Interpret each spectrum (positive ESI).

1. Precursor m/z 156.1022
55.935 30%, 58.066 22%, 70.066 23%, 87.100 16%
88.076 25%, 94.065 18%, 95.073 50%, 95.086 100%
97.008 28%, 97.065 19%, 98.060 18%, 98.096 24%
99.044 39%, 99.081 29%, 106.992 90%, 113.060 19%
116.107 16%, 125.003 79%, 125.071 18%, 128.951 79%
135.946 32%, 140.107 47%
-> Ion C8H14NO2+, likely [M+H]+ of C8H13NO2; structure open. Eluted at 1.3 min.

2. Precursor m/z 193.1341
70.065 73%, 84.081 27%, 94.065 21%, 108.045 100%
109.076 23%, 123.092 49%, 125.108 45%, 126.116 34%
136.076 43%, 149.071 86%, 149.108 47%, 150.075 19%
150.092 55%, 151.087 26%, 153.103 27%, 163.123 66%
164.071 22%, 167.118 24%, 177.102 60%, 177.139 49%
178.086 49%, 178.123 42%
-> Ion formula probably C11H17N2O+. This scan alone may not settle the call. Estimated probability 0.83. Eluted at 1.3 min.
Peak formulas, by exact mass: 177.102 = C10H13N2O+ | 167.118 = C9H15N2O+ | 163.123 = C10H15N2+ | 153.103 = C8H13N2O+ | 151.087 = C8H11N2O+ | 150.092 = C9H12NO+ | 149.108 = C9H13N2+ | 149.071 = C8H9N2O+ | 136.076 = C8H10NO+ | 125.108 = C7H13N2+ | 123.092 = C7H11N2+ | 109.076 = C6H9N2+ | 108.045 = C6H6NO+ | 94.065 = C6H8N+ | 84.081 = C5H10N+ | 70.065 = C4H8N+

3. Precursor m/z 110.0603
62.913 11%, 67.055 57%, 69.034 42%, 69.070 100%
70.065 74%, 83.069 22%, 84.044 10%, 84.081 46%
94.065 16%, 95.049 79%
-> Composition C6H8NO+; not identified further. Eluted at 1.3 min.

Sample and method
Sample origin: Homo sapiens
Acquired on: Q Exactive
Method: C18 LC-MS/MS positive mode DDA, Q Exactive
Material: tooth crown (enamel and dentin)
Treatment: hydrogen peroxide bleaching
Title: phase 3 300 human teeth samples
Keywords: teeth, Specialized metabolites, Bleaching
